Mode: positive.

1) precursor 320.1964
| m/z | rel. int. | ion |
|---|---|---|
| 75.9950 | 7 |  |
| 93.1239 | 6 |  |
| 100.0756 | 10 | C5H10NO+ |
| 124.0739 | 8 |  |
| 179.1207 | 6 |  |
| 179.8692 | 8 |  |
| 198.1596 | 10 | C10H20N3O+ (loss of C7H6O2) |
| 203.1173 | 11 | C12H15N2O+ (loss of C5H11NO2) |
| 221.1277 | 8 | C12H17N2O2+ (loss of C5H9NO) |
| 226.1191 | 12 | C10H16N3O3+ (loss of C7H10) |
| 278.3263 | 6 |  |
| 302.1858 | 18 | C17H24N3O2+ (loss of H2O) |
| 304.0421 | 7 |  |
| 320.1959 | 100 | precursor |
Interpretation: Tentative composition C17H26N3O3+. This scan alone may not settle the call. Estimated probability 0.81. Observed at 5.5 min.

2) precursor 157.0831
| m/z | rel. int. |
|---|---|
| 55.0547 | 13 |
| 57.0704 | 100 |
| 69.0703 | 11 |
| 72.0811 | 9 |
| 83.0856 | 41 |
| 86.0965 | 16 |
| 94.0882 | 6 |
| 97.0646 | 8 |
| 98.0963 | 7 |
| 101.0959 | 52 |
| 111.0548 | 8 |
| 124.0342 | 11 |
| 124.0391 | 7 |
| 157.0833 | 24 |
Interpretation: Small ions: 111.0548 C5H7N2O+, 101.0959 C6H13O+. No formula scored well. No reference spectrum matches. Observed at 5.6 min.

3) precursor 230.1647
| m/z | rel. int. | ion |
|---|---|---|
| 72.0813 | 5 | C4H10N+ (loss of C10H10N2) |
| 84.0809 | 50 | C5H10N+ (loss of C9H10N2) |
| 86.0965 | 60 | C5H12N+ (loss of C9H8N2) |
| 94.0526 | 5 |  |
| 94.0561 | 5 |  |
| 98.0657 | 5 |  |
| 100.0756 | 79 |  |
| 101.1073 | 7 | C5H13N2+ (loss of C9H7N) |
| 124.0185 | 5 |  |
| 130.0648 | 47 | C9H8N+ (loss of C5H12N2) |
| 145.0757 | 60 | C9H9N2+ (loss of C5H11N) |
| 179.8612 | 5 |  |
| 213.1378 | 47 | C14H17N2+ (loss of NH3) |
| 230.1649 | 100 | precursor |
Interpretation: Ion C14H20N3+, likely [M+H]+ of C14H19N3; structure open. Estimated probability 0.71. Observed at 5.7 min.

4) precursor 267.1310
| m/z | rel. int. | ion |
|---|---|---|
| 71.0484 | 2 | C4H7O+ (loss of C7H13N2NaO3) |
| 75.9916 | 3 |  |
| 94.0963 | 2 |  |
| 124.0488 | 3 |  |
| 179.1149 | 24 | C8H16N2NaO+ (loss of C3H4O3) |
| 179.1362 | 3 |  |
| 179.1445 | 4 |  |
| 179.1639 | 2 |  |
| 179.8651 | 2 |  |
| 180.0988 | 6 | C8H15NNaO2+ (loss of C3H5NO2) |
| 203.0778 | 3 |  |
| 211.0867 | 2 |  |
| 225.1191 | 4 |  |
| 267.1304 | 100 | precursor |
Interpretation: Ion C11H20N2NaO4+, likely [M+Na]+ of C11H20N2O4; structure open. Estimated probability 0.85. Observed at 5.7 min.

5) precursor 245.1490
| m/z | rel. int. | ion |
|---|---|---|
| 61.0110 | 14 |  |
| 84.0809 | 39 | C5H10N+ (loss of C6H11NO4) |
| 86.0965 | 9 | C5H12N+ (loss of C6H9NO4) |
| 96.0443 | 5 | C5H6NO+ (loss of C6H15NO3) |
| 114.0911 | 21 | C6H12NO+ (loss of C5H9NO3) |
| 128.1066 | 13 | C7H14NO+ (loss of C4H7NO3) |
| 140.1066 | 44 | C8H14NO+ (loss of C3H7NO3) |
| 142.0316 | 7 |  |
| 143.1176 | 98 | C7H15N2O+ (loss of C4H6O3) |
| 151.1227 | 60 | C9H15N2+ (loss of C2H6O4) |
| 179.1168 | 11 | C10H15N2O+ (loss of CH6O3) |
| 181.0965 | 14 | C9H13N2O2+ (loss of C2H8O2) |
| 185.1282 | 5 | C9H17N2O2+ (loss of C2H4O2) |
| 227.1206 | 100 |  |
Interpretation: Ion C11H21N2O4+, likely [M+H]+ of C11H20N2O4; structure open. Class: Carboxylic acids and derivatives. Estimated probability 0.79. Observed at 5.8 min.

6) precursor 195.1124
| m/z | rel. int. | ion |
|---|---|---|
| 70.0654 | 22 | C4H8N+ (loss of C6H7NO2) |
| 91.0542 | 9 | C7H7+ (loss of C3H8N2O2) |
| 98.0600 | 5 | C5H8NO+ (loss of C5H7NO) |
| 105.0696 | 8 | C8H9+ (loss of C2H6N2O2) |
| 125.0709 | 5 | C6H9N2O+ (loss of C4H6O) |
| 133.1010 | 32 |  |
| 150.1274 | 5 |  |
| 155.0862 | 4 |  |
| 163.0862 | 10 | C9H11N2O+ (loss of CH4O) |
| 174.1282 | 3 |  |
| 178.1225 | 6 |  |
| 179.8639 | 3 |  |
| 181.0966 | 52 | C9H13N2O2+ (loss of CH2) |
| 195.1124 | 100 | precursor |
Interpretation: Ion C10H15N2O2+, likely [M+H]+ of C10H14N2O2; structure open. Estimated probability 0.79. Observed at 5.8 min.

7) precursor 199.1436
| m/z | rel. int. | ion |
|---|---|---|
| 60.9191 | 2 |  |
| 70.0654 | 3 | C4H8N+ (loss of C6H11NO2) |
| 85.8838 | 2 |  |
| 94.1101 | 2 |  |
| 99.0916 | 41 | C5H11N2+ (loss of C5H8O2) |
| 101.0596 | 5 | C5H9O2+ (loss of C5H10N2) |
| 124.0566 | 2 |  |
| 124.0668 | 3 |  |
| 135.0995 | 2 |  |
| 153.1017 | 3 | C8H13N2O+ (loss of C2H6O) |
| 156.1016 | 34 | C8H14NO2+ (loss of C2H5N) |
| 167.1175 | 31 | C9H15N2O+ (loss of CH4O) |
| 179.1169 | 2 |  |
| 199.1436 | 100 | precursor |
Interpretation: Ion C10H19N2O2+, likely [M+H]+ of C10H18N2O2; structure open. Estimated probability 0.89. Observed at 5.8 min.

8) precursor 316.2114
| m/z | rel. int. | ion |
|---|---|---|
| 55.0547 | 9 | C4H7+ |
| 70.0654 | 7 | C4H8N+ |
| 80.8982 | 2 |  |
| 84.0809 | 100 | C5H10N+ |
| 85.8744 | 2 |  |
| 86.0965 | 3 |  |
| 128.1070 | 2 |  |
| 179.0841 | 3 |  |
| 179.1201 | 2 |  |
| 186.1483 | 49 | C10H20NO2+ (loss of C6H10O3) |
| 214.1428 | 4 | C11H20NO3+ (loss of C5H10O2) |
| 241.1628 | 2 |  |
| 298.1571 | 12 |  |
| 316.2108 | 26 | precursor |
Interpretation: Tentative composition C16H30NO5+. Estimated probability 0.58. Observed at 5.8 min.

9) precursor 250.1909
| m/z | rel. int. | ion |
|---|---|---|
| 60.0610 | 1 |  |
| 70.0653 | 2 | C4H8N+ (loss of C10H16N2O) |
| 77.0819 | 1 |  |
| 86.0965 | 5 | C5H12N+ (loss of C9H12N2O) |
| 106.0640 | 1 | C7H8N+ (loss of C7H16N2O) |
| 114.0910 | 5 | C6H12NO+ (loss of C8H12N2) |
| 124.0362 | 1 |  |
| 135.0971 | 2 |  |
| 137.1069 | 20 | C8H13N2+ (loss of C6H11NO) |
| 165.1383 | 4 | C10H17N2+ (loss of C4H7NO) |
| 175.0845 | 1 |  |
| 179.8575 | 2 |  |
| 216.2086 | 1 |  |
| 250.1908 | 100 | precursor |
Interpretation: Ion C14H24N3O+, likely [M+H]+ of C14H23N3O; structure open. Estimated probability 0.78. Observed at 5.8 min.

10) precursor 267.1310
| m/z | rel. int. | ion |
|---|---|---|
| 59.9645 | 5 |  |
| 70.9516 | 5 |  |
| 94.1143 | 5 |  |
| 100.8970 | 5 |  |
| 124.0657 | 6 |  |
| 136.0755 | 5 | C8H10NO+ (loss of C3H10NNaO3) |
| 167.1151 | 100 | C7H16N2NaO+ (loss of C4H4O3) |
| 169.2040 | 6 |  |
| 179.1002 | 6 |  |
| 179.1168 | 10 | C10H15N2O+ (loss of CH5NaO3) |
| 179.1261 | 6 |  |
| 227.0718 | 7 |  |
| 227.0825 | 6 |  |
| 267.1309 | 55 | precursor |
Interpretation: Tentative composition C11H20N2NaO4+. Estimated probability 0.72. Observed at 5.8 min.

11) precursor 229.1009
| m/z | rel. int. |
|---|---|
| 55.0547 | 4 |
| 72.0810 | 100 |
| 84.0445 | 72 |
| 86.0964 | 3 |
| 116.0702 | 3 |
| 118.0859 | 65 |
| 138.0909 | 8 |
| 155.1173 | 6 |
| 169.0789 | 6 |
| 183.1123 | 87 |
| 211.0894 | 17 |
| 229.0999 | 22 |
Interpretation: Neutral losses: H2O to 211.0894. Small ions: 155.1173 C8H15N2O+, 138.0909 C8H12NO+, 118.0859 C5H12NO2+, 84.0445 C4H6NO+, 72.0810 C4H10N+. No formula scored well. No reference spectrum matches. Observed at 5.9 min.

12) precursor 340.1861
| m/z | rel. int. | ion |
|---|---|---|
| 72.0446 | 4 | C3H6NO+ |
| 72.0810 | 9 | C4H10N+ |
| 85.0469 | 1 |  |
| 85.8675 | 1 |  |
| 114.0910 | 38 | C6H12NO+ |
| 124.0526 | 1 |  |
| 124.0586 | 1 |  |
| 155.0835 | 2 |  |
| 182.0444 | 6 | C8H8NO4+ (loss of C8H18N2O) |
| 210.0754 | 21 | C10H12NO4+ (loss of C6H14N2O) |
| 227.1017 | 2 | C10H15N2O4+ (loss of C6H11NO) |
| 281.1484 | 6 | C14H21N2O4+ (loss of C2H5NO) |
| 304.0531 | 1 |  |
| 340.1855 | 100 | precursor |
Interpretation: Tentative composition C16H26N3O5+. Estimated probability 0.68. Observed at 5.9 min.

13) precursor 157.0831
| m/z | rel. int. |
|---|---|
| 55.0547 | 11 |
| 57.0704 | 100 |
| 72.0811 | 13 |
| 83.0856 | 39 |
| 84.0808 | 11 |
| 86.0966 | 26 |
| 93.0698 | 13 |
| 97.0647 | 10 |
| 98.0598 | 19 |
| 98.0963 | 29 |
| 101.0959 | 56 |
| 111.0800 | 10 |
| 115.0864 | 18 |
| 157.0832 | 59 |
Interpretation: Small ions: 115.0864 C5H11N2O+, 101.0959 C6H13O+, 98.0598 C5H8NO+, 84.0808 C5H10N+. No formula scored well. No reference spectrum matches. Observed at 5.9 min.

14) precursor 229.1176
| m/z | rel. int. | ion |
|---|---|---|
| 70.0654 | 10 | C4H8N+ (loss of C6H9NO4) |
| 72.0811 | 46 | C4H10N+ (loss of C6H7NO4) |
| 84.0445 | 30 | C4H6NO+ (loss of C6H11NO3) |
| 84.0810 | 4 |  |
| 86.0965 | 34 | C5H12N+ (loss of C5H5NO4) |
| 116.0703 | 31 | C5H10NO2+ (loss of C5H7NO2) |
| 118.0859 | 23 | C5H12NO2+ (loss of C5H5NO2) |
| 121.0757 | 10 | C7H9N2+ (loss of C3H8O4) |
| 156.1015 | 7 | C8H14NO2+ (loss of C2H3NO2) |
| 163.0860 | 5 | C9H11N2O+ (loss of CH6O3) |
| 169.0791 | 35 |  |
| 181.0969 | 4 |  |
| 183.1123 | 41 | C9H15N2O2+ (loss of CH2O2) |
| 211.0894 | 100 |  |
Interpretation: Ion C10H17N2O4+, likely [M+H]+ of C10H16N2O4; structure open. Class: Carboxylic acids and derivatives. Estimated probability 0.75. Observed at 5.9 min.

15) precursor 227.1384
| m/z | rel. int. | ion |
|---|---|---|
| 61.0108 | 3 |  |
| 70.0654 | 3 | C4H8N+ (loss of C7H11NO3) |
| 84.0809 | 4 | C5H10N+ (loss of C6H9NO3) |
| 85.0366 | 3 |  |
| 94.1261 | 4 |  |
| 95.0603 | 36 | C5H7N2+ (loss of C6H12O3) |
| 113.0707 | 7 | C5H9N2O+ (loss of C6H10O2) |
| 124.0821 | 3 |  |
| 135.0939 | 3 |  |
| 149.1068 | 4 | C9H13N2+ (loss of C2H6O3) |
| 179.1176 | 16 | C10H15N2O+ (loss of CH4O2) |
| 209.1098 | 10 |  |
| 213.0860 | 4 |  |
| 227.1383 | 100 | precursor |
Interpretation: Ion C11H19N2O3+, likely [M+H]+ of C11H18N2O3; structure open. Estimated probability 0.88. Observed at 5.9 min.

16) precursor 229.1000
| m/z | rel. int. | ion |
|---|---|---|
| 70.0655 | 12 | C4H8N+ (loss of C6H9NO2S) |
| 72.0811 | 70 | C4H10N+ (loss of C6H7NO2S) |
| 84.0445 | 46 | C4H6NO+ (loss of C6H11NOS) |
| 84.0810 | 8 | C5H10N+ (loss of C5H7NO2S) |
| 86.0965 | 44 | C5H12N+ (loss of C5H5NO2S) |
| 116.0703 | 55 | C5H10NO2+ (loss of C5H7NS) |
| 118.0859 | 37 | C5H12NO2+ (loss of C5H5NS) |
| 121.0760 | 14 | C7H9N2+ (loss of C3H8O2S) |
| 163.0862 | 9 | C9H11N2O+ (loss of CH6OS) |
| 169.0695 | 7 |  |
| 169.0791 | 32 | C8H13N2S+ (loss of C2H4O2) |
| 183.1124 | 51 | C9H15N2O2+ (loss of CH2S) |
| 211.0893 | 78 | C10H15N2OS+ (loss of H2O) |
| 229.0998 | 100 | precursor |
Interpretation: Tentative composition C10H17N2O2S+. The call may need more than this one scan. Estimated probability 0.80. Observed at 5.9 min.

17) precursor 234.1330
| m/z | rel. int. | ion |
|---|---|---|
| 84.0809 | 95 | C5H10N+ (loss of C5H10O5) |
| 85.0842 | 53 |  |
| 86.0601 | 100 | C4H8NO+ (loss of C6H12O4) |
| 87.0441 | 7 | C4H7O2+ (loss of C6H13NO3) |
| 88.0393 | 20 | C3H6NO2+ (loss of C7H14O3) |
| 104.0704 | 41 | C4H10NO2+ (loss of C6H10O3) |
| 130.0494 | 10 | C5H8NO3+ (loss of C5H12O2) |
| 144.1017 | 18 | C7H14NO2+ (loss of C3H6O3) |
| 165.1019 | 7 |  |
| 179.1308 | 5 |  |
| 179.8621 | 5 |  |
| 198.1121 | 7 | C10H16NO3+ (loss of 2 H2O) |
| 216.1219 | 7 | C10H18NO4+ (loss of H2O) |
| 234.1326 | 34 | precursor |
Interpretation: [M+H]+ of C10H19NO5; a weak lead is Hopantenic acid, CC(C)(CO)C(O)C(=O)NCCCC(=O)O or something close to it. Class: Carboxylic acids and derivatives. Estimated probability 0.60. Observed at 5.9 min.
Ranked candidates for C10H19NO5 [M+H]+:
- Hopantenic acid, CC(C)(CO)C(O)C(=O)NCCCC(=O)O: 0.39
- none of these: 0.61

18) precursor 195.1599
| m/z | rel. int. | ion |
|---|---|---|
| 70.0654 | 100 | C4H8N+ (loss of C6H11N3) |
| 84.0808 | 4 |  |
| 112.0866 | 72 | C5H10N3+ (loss of C5H9N) |
| 195.1598 | 10 | precursor |
Interpretation: Tentative composition C10H19N4+. Estimated probability 0.78. Observed at 5.9 min.

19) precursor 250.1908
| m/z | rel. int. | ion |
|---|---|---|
| 70.0654 | 100 | C4H8N+ (loss of C10H16N2O) |
| 86.0965 | 2 |  |
| 94.0650 | 4 |  |
| 112.0753 | 99 | C6H10NO+ (loss of C8H14N2) |
| 114.0910 | 2 |  |
| 120.0804 | 59 | C8H10N+ (loss of C6H14N2O) |
| 139.1223 | 2 |  |
| 169.1331 | 5 | C9H17N2O+ (loss of C5H7N) |
| 250.1906 | 39 | precursor |
Interpretation: Ion C14H24N3O+, likely [M+H]+ of C14H23N3O; structure open. Estimated probability 0.77. Observed at 5.9 min.

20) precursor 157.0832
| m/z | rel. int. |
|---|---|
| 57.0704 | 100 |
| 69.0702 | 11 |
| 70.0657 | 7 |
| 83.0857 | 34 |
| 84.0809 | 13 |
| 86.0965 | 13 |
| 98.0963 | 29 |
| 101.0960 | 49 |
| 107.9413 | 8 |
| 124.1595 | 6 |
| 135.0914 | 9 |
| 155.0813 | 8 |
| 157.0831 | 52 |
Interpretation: Small ions: 101.0960 C6H13O+, 84.0809 C5H10N+. No formula scored well. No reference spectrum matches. Observed at 6.0 min.

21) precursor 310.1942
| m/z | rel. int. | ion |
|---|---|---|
| 68.9942 | 1 |  |
| 69.0700 | 3 | C5H9+ |
| 75.9835 | 1 |  |
| 78.9342 | 1 |  |
| 86.0964 | 61 | C5H12N+ |
| 177.1016 | 2 |  |
| 205.2541 | 1 |  |
| 220.1805 | 2 |  |
| 220.2615 | 1 |  |
| 224.9682 | 2 |  |
| 225.1048 | 40 | C11H17N2OS+ (loss of C5H11N) |
| 310.1937 | 100 | precursor |
Interpretation: Tentative composition C16H28N3OS+. Estimated probability 0.54. Observed at 6.0 min.

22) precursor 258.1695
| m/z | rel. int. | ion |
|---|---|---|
| 72.0811 | 12 | C4H10N+ (loss of C9H14O4) |
| 84.0809 | 22 | C5H10N+ (loss of C8H14O4) |
| 86.0966 | 7 | C5H12N+ (loss of C8H12O4) |
| 114.1022 | 7 |  |
| 126.0911 | 7 | C7H12NO+ (loss of C6H12O3) |
| 131.0853 | 12 | C10H11+ (loss of C3H13NO4) |
| 149.0958 | 7 | C10H13O+ (loss of C3H11NO3) |
| 166.1224 | 14 | C10H16NO+ (loss of C3H8O3) |
| 179.1174 | 9 |  |
| 179.1262 | 6 |  |
| 179.8551 | 5 |  |
| 194.1168 | 9 | C11H16NO2+ (loss of C2H8O2) |
| 226.1431 | 100 | C12H20NO3+ (loss of CH4O) |
| 258.1691 | 100 | precursor |
Interpretation: Ion C13H24NO4+, likely [M+H]+ of C13H23NO4; structure open. Estimated probability 0.79. Observed at 6.0 min.

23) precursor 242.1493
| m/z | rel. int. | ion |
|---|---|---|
| 56.0499 | 8 | C3H6N+ (loss of C8H14N2O3) |
| 69.0701 | 6 | C5H9+ (loss of C6H11N3O3) |
| 70.0654 | 8 | C4H8N+ (loss of C7H12N2O3) |
| 75.9894 | 5 |  |
| 84.0445 | 34 | C4H6NO+ (loss of C7H14N2O2) |
| 86.0965 | 75 | C5H12N+ (loss of C6H8N2O3) |
| 125.9153 | 5 |  |
| 129.0653 | 41 | C5H9N2O2+ (loss of C6H11NO) |
| 133.8438 | 4 |  |
| 161.1220 | 6 |  |
| 179.0999 | 5 |  |
| 179.1353 | 7 |  |
| 197.1278 | 100 | C10H17N2O2+ (loss of CH3NO) |
| 225.1226 | 65 | C11H17N2O3+ (loss of NH3) |
Interpretation: [M+H]+ of C11H19N3O3; a weak lead is CC(C)CC1NC(=O)C(CCC(N)=O)NC1=O or something close to it. Class: Carboxylic acids and derivatives. Estimated probability 0.62. Observed at 6.0 min.
Ranked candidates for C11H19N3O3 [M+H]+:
- CC(C)CC1NC(=O)C(CCC(N)=O)NC1=O: 0.62
- 3-(5-butan-2-yl-3,6-dioxopiperazin-2-yl)propanamide, CCC(C)C1NC(=O)C(CCC(N)=O)NC1=O (in silico): 0.03
- none of these: 0.35

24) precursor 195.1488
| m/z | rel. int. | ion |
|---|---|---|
| 68.9227 | 1 |  |
| 70.0654 | 17 | C4H8N+ (loss of C7H11NO) |
| 81.0834 | 2 |  |
| 102.8696 | 1 |  |
| 112.0866 | 9 |  |
| 123.9376 | 1 |  |
| 149.1071 | 2 | C9H13N2+ (loss of C2H6O) |
| 162.8178 | 1 |  |
| 163.1225 | 4 | C10H15N2+ (loss of CH4O) |
| 167.1170 | 4 | C9H15N2O+ (loss of C2H4) |
| 177.1018 | 1 |  |
| 181.0965 | 3 |  |
| 184.1502 | 1 |  |
| 195.1486 | 100 | precursor |
Interpretation: Tentative composition C11H19N2O+. Estimated probability 0.82. Observed at 6.0 min.

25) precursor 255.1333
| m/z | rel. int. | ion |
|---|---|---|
| 59.0496 | 20 | C3H7O+ (loss of C9H12N2O3) |
| 84.0808 | 6 | C5H10N+ (loss of C7H9NO4) |
| 101.0596 | 89 | C5H9O2+ (loss of C7H10N2O2) |
| 135.0974 | 8 |  |
| 155.0814 | 6 | C7H11N2O2+ (loss of C5H8O2) |
| 169.2105 | 6 |  |
| 179.1221 | 9 |  |
| 179.1307 | 8 |  |
| 184.8920 | 6 |  |
| 195.1123 | 6 | C10H15N2O2+ (loss of C2H4O2) |
| 223.1067 | 6 | C11H15N2O3+ (loss of CH4O) |
| 227.9630 | 6 |  |
| 237.1229 | 29 | C12H17N2O3+ (loss of H2O) |
| 255.1329 | 100 | precursor |
Interpretation: Tentative composition C12H19N2O4+. Possibly formed in the source. Estimated probability 0.86. Observed at 6.1 min.

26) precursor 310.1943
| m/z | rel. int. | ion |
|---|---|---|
| 69.0702 | 3 |  |
| 86.0965 | 68 | C5H12N+ |
| 177.1017 | 2 |  |
| 204.1226 | 12 |  |
| 225.1049 | 37 | C11H17N2OS+ (loss of C5H11N) |
| 227.8204 | 2 |  |
| 310.1938 | 100 | precursor |
Interpretation: Tentative composition C16H28N3OS+. Estimated probability 0.54. Observed at 6.1 min.

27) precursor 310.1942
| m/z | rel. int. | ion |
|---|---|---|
| 69.0702 | 3 | C5H9+ |
| 84.0810 | 3 | C5H10N+ |
| 86.0965 | 64 | C5H12N+ |
| 94.1252 | 2 |  |
| 100.0756 | 3 | C5H10NO+ |
| 169.2128 | 2 |  |
| 179.1203 | 3 |  |
| 179.1297 | 3 |  |
| 179.8668 | 3 |  |
| 195.1125 | 7 |  |
| 204.1227 | 3 |  |
| 225.1052 | 36 | C11H17N2OS+ (loss of C5H11N) |
| 304.0485 | 3 |  |
| 310.1938 | 100 | precursor |
Interpretation: Tentative composition C16H28N3OS+. Estimated probability 0.54. Observed at 6.1 min.

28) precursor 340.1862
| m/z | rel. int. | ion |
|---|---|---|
| 72.0446 | 2 |  |
| 86.0964 | 4 | C5H12N+ |
| 100.0756 | 100 | C5H10NO+ |
| 255.1151 | 5 |  |
| 304.0448 | 2 |  |
| 323.1591 | 4 |  |
| 340.1853 | 61 | precursor |
Interpretation: Tentative composition C16H26N3O5+. Estimated probability 0.72. Observed at 6.2 min.

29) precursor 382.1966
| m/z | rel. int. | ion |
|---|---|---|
| 87.9101 | 3 |  |
| 113.1493 | 3 |  |
| 136.0752 | 6 | C8H10NO+ |
| 164.1068 | 12 | C10H14NO+ |
| 179.1246 | 3 |  |
| 179.1543 | 4 | C11H19N2+ |
| 192.1013 | 5 | C11H14NO2+ (loss of C7H14N2O4) |
| 207.1487 | 100 | C12H19N2O+ (loss of C6H9NO5) |
| 225.0111 | 7 |  |
| 235.1436 | 30 | C13H19N2O2+ (loss of C5H9NO4) |
| 304.0385 | 4 |  |
| 304.0546 | 5 |  |
| 339.1545 | 7 | C16H23N2O6+ (loss of C2H5N) |
| 382.1965 | 94 | precursor |
Interpretation: Tentative composition C18H28N3O6+. Estimated probability 0.69. Observed at 6.2 min.

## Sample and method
Study design: Untargeted comparative metabolomics of C. elegans wild type and hacl-1 alpha-oxidation mutants, including citronellic acid supplementation and cyclopropane-lipid-deficient bacterial diet. These runs are pooled samples used for MS/MS acquisition.
Method: positive ionization, MS/MS, C18 HPLC-HRMS
Run type: pooled QC
Dataset: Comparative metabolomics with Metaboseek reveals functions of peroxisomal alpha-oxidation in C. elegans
Keywords: metabolomics, C. elegans, alpha-oxidation, beta-oxidation, peroxisome, comparative
